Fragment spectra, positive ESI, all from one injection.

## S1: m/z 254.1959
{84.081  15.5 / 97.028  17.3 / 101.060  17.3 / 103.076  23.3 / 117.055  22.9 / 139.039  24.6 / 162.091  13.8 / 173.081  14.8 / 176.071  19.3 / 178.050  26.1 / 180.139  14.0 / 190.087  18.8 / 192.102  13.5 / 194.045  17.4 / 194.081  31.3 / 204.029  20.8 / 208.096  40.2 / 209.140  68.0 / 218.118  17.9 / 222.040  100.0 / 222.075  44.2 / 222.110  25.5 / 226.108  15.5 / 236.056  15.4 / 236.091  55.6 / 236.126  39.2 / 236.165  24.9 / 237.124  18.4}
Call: Not annotated. Observed at 2.9 min.

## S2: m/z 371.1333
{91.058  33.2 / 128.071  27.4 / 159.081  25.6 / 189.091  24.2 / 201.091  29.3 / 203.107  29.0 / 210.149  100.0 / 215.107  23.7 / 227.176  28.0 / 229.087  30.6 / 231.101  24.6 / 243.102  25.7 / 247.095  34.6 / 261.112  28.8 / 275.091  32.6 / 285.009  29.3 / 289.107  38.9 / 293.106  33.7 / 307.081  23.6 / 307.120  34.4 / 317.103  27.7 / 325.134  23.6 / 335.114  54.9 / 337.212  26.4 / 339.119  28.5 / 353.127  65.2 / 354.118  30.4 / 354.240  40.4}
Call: Ion formula probably C17H23O9+. Estimated probability 0.80. Observed at 3.5 min.
Assigned peaks: 159.081 C11H11O+; 189.091 C12H13O2+; 201.091 C13H13O2+; 203.107 C13H15O2+; 215.107 C14H15O2+; 229.087 C14H13O3+; 243.102 C15H15O3+; 261.112 C15H17O4+; 275.091 C15H15O5+ (loss of C2H8O4); 289.107 C16H17O5+ (loss of CH6O4); 307.081 C15H15O7+ (loss of C2H8O2); 317.103 C17H17O6+ (loss of 3 H2O); 335.114 C17H19O7+ (loss of 2 H2O)

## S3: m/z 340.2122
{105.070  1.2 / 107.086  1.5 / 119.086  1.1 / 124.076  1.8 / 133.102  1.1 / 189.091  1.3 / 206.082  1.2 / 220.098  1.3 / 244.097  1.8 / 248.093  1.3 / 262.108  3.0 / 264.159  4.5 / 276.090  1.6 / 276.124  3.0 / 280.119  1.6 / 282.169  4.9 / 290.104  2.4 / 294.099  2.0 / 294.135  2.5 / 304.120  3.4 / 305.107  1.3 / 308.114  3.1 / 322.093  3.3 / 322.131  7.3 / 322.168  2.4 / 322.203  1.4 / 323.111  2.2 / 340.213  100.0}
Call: Neutral losses: H2O to 322.203. Small ions: 133.102 C10H13+, 124.076 C7H10NO+, 119.086 C9H11+, 107.086 C8H11+, 105.070 C8H9+. Observed at 3.5 min.

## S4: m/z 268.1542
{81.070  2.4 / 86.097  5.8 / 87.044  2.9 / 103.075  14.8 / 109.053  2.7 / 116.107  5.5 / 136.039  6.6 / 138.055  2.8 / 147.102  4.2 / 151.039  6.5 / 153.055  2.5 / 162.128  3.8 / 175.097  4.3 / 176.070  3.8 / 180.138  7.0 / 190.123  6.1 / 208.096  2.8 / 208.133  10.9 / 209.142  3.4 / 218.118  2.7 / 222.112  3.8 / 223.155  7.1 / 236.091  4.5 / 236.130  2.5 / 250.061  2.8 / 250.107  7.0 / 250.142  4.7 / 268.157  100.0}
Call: Neutral losses: C2H6O to 222.112, C2H4O2 to 208.133. Small ions: 162.128 C11H16N+, 153.055 C8H9O3+, 147.102 C7H15O3+, 138.055 C7H8NO2+, 116.107 C6H14NO+, 103.075 C5H11O2+, 87.044 C4H7O2+, 86.097 C5H12N+, 81.070 C6H9+. Possible markers: 86.097 (leucine or isoleucine immonium). Observed at 3.7 min.

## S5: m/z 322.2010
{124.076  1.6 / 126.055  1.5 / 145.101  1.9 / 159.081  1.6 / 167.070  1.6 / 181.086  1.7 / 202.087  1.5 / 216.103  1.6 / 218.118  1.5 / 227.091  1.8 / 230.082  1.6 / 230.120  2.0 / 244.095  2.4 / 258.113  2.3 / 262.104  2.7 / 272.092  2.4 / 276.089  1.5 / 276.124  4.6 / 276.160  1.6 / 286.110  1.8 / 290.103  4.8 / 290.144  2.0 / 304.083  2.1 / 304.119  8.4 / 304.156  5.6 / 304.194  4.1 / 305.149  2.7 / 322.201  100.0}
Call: Neutral losses: C2H6O to 276.160. Small ions: 145.101 C11H13+, 126.055 C6H8NO2+, 124.076 C7H10NO+. Observed at 4.1 min.

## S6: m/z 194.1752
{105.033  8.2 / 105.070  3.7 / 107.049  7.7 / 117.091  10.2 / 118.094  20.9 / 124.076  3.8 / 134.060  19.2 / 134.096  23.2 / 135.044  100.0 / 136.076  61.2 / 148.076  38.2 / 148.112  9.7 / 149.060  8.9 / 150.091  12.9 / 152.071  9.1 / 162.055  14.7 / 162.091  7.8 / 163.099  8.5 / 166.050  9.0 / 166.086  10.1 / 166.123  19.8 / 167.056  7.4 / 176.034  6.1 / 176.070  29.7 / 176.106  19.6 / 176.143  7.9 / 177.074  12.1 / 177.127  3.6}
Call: No annotation. Observed at 3.3 min.

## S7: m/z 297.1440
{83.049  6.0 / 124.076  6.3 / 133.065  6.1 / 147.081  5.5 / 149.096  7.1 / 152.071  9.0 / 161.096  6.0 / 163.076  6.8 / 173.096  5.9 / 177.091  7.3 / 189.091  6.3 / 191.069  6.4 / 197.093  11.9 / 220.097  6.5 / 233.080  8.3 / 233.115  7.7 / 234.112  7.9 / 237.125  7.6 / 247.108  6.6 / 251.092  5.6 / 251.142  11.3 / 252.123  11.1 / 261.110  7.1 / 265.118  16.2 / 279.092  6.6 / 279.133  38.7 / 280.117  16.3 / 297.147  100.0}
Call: Ion formula C14H21N2O5+; adduct and structure open. Estimated probability 0.98. Observed at 3.3 min.
Assigned peaks: 83.049 C5H7O+; 124.076 C7H10NO+; 133.065 C9H9O+; 147.081 C10H11O+; 149.096 C10H13O+; 152.071 C8H10NO2+; 161.096 C11H13O+; 163.076 C10H11O2+; 173.096 C12H13O+; 177.091 C11H13O2+; 189.091 C12H13O2+; 197.093 C9H13N2O3+; 220.097 C12H14NO3+ (loss of C2H7NO2); 234.112 C13H16NO3+ (loss of CH5NO2); 247.108 C13H15N2O3+ (loss of CH6O2); 251.092 C13H15O5+ (loss of CH6N2); 252.123 C13H18NO4+ (loss of CH3NO); 265.118 C13H17N2O4+ (loss of CH4O); 297.147 C14H21N2O5+ (precursor)

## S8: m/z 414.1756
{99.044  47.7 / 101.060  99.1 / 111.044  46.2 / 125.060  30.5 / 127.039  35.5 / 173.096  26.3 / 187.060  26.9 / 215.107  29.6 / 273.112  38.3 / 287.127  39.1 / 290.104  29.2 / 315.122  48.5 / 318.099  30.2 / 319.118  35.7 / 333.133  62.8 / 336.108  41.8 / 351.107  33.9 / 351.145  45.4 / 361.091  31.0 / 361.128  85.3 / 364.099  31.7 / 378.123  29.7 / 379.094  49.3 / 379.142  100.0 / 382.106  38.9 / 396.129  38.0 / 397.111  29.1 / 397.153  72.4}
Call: Ion formula C19H28NO9+; adduct and structure open. Estimated probability 1.00. Observed at 4.0 min.
Assigned peaks: 99.044 C5H7O2+; 101.060 C5H9O2+; 111.044 C6H7O2+; 125.060 C7H9O2+; 127.039 C6H7O3+; 173.096 C12H13O+; 187.060 C8H11O5+; 215.107 C14H15O2+; 273.112 C16H17O4+; 287.127 C17H19O4+; 315.122 C18H19O5+ (loss of CH9NO4); 319.118 C17H19O6+ (loss of C2H9NO3); 333.133 C18H21O6+ (loss of CH7NO3); 336.108 C16H18NO7+ (loss of C3H10O2); 351.107 C17H19O8+ (loss of C2H9NO); 351.145 C18H23O7+ (loss of CH5NO2); 361.128 C19H21O7+ (loss of 2 H2O + NH3)

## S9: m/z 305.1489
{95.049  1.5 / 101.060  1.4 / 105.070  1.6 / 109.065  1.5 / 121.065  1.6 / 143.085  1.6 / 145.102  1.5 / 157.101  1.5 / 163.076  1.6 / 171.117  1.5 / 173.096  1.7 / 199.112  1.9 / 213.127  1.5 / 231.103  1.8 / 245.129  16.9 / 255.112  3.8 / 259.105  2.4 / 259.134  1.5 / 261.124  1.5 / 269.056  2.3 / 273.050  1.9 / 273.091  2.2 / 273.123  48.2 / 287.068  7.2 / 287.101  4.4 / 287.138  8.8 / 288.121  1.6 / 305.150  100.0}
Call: C16H21N2O4+; most likely C16H20N2O4 as [M+H]+. No structure assigned. Estimated probability 0.88. Observed at 3.4 min.
Assigned peaks: 245.129 C14H17N2O2+ (loss of C2H4O2); 255.112 C15H15N2O2+ (loss of CH6O2); 273.123 C15H17N2O3+ (loss of CH4O); 305.150 C16H21N2O4+ (precursor)
Ranked candidates for C16H20N2O4 [M+H]+: Tomaymycin, CC=C1CC2C(OC)Nc3cc(O)c(OC)cc3C(=O)N2C1: 0.21; none of these: 0.79

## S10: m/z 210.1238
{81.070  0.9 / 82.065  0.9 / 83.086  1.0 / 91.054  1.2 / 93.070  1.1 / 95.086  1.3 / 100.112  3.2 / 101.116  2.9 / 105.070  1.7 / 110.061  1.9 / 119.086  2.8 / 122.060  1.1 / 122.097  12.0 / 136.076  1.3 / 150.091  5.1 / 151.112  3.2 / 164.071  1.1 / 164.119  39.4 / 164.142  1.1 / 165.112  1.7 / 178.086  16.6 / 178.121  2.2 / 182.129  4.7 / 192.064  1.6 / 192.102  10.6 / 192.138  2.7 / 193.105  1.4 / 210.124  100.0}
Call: C10H16N3O2+; most likely C10H15N3O2 as [M+H]+. No structure assigned. Estimated probability 0.80. Observed at 3.0 min.
Assigned peaks: 100.112 C6H14N+; 105.070 C8H9+; 110.061 C6H8NO+; 119.086 C9H11+ (loss of CH5N3O2); 122.097 C8H12N+ (loss of C2H4N2O2); 150.091 C9H12NO+ (loss of CH4N2O); 164.119 C9H14N3+ (loss of CH2O2); 182.129 C9H16N3O+ (loss of CO); 210.124 C10H16N3O2+ (precursor)

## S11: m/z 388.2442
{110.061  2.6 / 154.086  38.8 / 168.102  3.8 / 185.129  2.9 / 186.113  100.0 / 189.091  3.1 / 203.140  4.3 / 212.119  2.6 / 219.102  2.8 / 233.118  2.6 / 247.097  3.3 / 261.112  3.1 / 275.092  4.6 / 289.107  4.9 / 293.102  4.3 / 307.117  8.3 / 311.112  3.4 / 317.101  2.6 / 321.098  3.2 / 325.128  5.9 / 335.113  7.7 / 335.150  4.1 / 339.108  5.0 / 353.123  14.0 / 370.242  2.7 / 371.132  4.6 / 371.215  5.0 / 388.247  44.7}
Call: Ion formula probably C18H34N3O6+. Estimated probability 0.72. Observed at 4.1 min.
Assigned peaks: 154.086 C8H12NO2+; 186.113 C9H16NO3+; 203.140 C9H19N2O3+; 388.247 C18H34N3O6+ (precursor)

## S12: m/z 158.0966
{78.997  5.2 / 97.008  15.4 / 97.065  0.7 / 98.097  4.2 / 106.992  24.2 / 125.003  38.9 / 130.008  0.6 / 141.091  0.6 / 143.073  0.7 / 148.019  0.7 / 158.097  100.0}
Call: Ion formula probably C11H12N+. The call may need more than this one scan. Observed at 3.0 min.

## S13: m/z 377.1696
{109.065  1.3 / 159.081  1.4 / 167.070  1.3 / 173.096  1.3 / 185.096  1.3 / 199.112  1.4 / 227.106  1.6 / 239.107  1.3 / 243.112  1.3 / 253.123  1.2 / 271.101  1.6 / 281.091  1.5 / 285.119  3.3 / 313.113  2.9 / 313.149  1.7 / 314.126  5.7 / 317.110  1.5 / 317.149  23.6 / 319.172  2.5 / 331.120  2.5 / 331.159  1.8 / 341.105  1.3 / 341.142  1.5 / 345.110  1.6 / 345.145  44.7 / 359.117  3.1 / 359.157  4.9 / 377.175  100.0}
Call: Tentative formulas, best first: C19H25N2O6+ (score 0.38, explains 52%). Neutral losses: C2H4O2 to 317.149. Observed at 4.1 min.

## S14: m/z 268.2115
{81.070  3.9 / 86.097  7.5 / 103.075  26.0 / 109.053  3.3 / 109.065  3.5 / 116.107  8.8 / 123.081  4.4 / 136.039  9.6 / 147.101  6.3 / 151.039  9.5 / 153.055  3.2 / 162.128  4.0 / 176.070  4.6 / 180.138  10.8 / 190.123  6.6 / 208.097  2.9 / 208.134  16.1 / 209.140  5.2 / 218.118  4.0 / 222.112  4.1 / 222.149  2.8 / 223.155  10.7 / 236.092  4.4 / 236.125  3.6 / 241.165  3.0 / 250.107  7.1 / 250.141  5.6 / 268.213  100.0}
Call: Neutral losses: C2H7N to 223.155. Small ions: 86.097 C5H12N+, 81.070 C6H9+. Possible markers: 86.097 (leucine or isoleucine immonium). Observed at 3.7 min.

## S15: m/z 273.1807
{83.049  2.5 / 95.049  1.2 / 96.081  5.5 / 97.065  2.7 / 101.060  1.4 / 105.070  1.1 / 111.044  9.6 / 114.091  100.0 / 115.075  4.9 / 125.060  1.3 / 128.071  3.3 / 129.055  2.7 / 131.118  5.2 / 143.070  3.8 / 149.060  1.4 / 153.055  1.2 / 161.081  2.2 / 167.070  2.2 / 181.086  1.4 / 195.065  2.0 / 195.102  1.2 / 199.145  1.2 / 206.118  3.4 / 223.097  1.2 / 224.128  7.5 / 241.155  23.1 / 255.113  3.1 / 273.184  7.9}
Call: C13H25N2O4+; most likely C13H24N2O4 as [M+H]+. No structure assigned. Estimated probability 0.98. Observed at 4.0 min.
Assigned peaks: 96.081 C6H10N+; 111.044 C6H7O2+; 114.091 C6H12NO+; 115.075 C6H11O2+; 131.118 C6H15N2O+; 224.128 C12H18NO3+ (loss of CH7NO); 241.155 C12H21N2O3+ (loss of CH4O); 273.184 C13H25N2O4+ (precursor)
Ranked candidates for C13H24N2O4 [M+H]+: NC(=O)CCCCCNC(=O)CCCCCC(=O)O (in silico): 0.07; COC(=O)CCCCC(=O)NCCCCCC(N)=O (in silico): 0.05; none of these: 0.88

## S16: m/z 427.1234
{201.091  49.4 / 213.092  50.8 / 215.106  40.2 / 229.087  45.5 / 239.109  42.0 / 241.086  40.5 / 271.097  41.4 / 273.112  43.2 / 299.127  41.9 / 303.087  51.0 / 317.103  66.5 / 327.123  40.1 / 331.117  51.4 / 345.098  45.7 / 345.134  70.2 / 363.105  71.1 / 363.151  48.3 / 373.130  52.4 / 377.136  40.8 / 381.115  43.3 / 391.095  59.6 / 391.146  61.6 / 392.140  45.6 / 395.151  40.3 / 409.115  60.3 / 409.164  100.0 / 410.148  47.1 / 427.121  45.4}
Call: Ion formula probably C19H23O11+. Estimated probability 0.51. Observed at 3.7 min.
Assigned peaks: 201.091 C13H13O2+; 213.092 C14H13O2+; 215.106 C14H15O2+; 229.087 C14H13O3+; 241.086 C15H13O3+; 271.097 C16H15O4+; 273.112 C16H17O4+; 303.087 C16H15O6+; 317.103 C17H17O6+; 331.117 C18H19O6+ (loss of CH4O5); 345.098 C18H17O7+ (loss of CH6O4); 409.115 C19H21O10+ (loss of H2O); 427.121 C19H23O11+ (precursor)

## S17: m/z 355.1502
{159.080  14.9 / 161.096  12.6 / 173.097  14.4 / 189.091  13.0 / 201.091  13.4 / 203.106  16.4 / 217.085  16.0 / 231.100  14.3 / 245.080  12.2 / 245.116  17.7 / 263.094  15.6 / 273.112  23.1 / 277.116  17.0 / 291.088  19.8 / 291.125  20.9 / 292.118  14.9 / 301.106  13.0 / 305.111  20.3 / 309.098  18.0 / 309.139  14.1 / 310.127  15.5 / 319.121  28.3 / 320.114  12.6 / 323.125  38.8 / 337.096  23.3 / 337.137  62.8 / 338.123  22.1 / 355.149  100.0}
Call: Ion formula probably C16H23N2O7+. This ion alone may not settle the call. Observed at 3.3 min.

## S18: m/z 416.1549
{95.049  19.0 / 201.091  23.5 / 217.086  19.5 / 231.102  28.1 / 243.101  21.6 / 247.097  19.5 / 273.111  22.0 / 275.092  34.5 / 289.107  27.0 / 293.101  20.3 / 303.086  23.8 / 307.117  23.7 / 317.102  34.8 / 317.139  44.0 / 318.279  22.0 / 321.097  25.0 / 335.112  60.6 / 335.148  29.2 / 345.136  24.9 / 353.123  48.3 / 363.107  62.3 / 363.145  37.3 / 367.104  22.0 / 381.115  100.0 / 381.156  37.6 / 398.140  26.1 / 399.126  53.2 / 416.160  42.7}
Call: C18H26NO10+; most likely C18H22O10 as [M+NH4]+. No structure assigned. Estimated probability 0.95. Observed at 3.8 min.
Assigned peaks: 95.049 C6H7O+; 201.091 C13H13O2+; 217.086 C13H13O3+; 231.102 C14H15O3+; 243.101 C15H15O3+; 247.097 C14H15O4+; 275.092 C15H15O5+; 289.107 C16H17O5+; 317.102 C17H17O6+ (loss of CH9NO4); 321.097 C16H17O7+ (loss of C2H9NO3); 335.112 C17H19O7+ (loss of CH7NO3); 353.123 C17H21O8+ (loss of CH5NO2); 363.107 C18H19O8+ (loss of 2 H2O + NH3); 367.104 C17H19O9+ (loss of CH7NO); 416.160 C18H26NO10+ (precursor)

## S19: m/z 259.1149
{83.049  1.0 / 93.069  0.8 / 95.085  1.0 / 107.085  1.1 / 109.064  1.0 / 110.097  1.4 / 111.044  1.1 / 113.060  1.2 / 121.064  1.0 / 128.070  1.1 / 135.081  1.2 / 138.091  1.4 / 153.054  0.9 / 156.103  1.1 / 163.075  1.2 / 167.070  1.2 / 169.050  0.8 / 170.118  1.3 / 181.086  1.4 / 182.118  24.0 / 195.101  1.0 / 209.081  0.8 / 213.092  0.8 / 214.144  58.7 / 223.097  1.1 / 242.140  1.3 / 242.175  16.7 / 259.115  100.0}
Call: Ion formula C10H20NaO6+; adduct and structure open. This ion alone may not settle the call. Observed at 3.9 min.

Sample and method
Source given for the study: environmental samples
Instrument: Q-Exactive
Study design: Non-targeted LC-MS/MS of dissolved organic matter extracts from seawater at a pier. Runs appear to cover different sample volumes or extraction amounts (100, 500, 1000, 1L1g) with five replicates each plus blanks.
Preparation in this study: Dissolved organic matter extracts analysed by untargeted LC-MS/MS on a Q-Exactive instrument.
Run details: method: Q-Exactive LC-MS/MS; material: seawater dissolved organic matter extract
Project: DOM Scripps Pier - 02162016
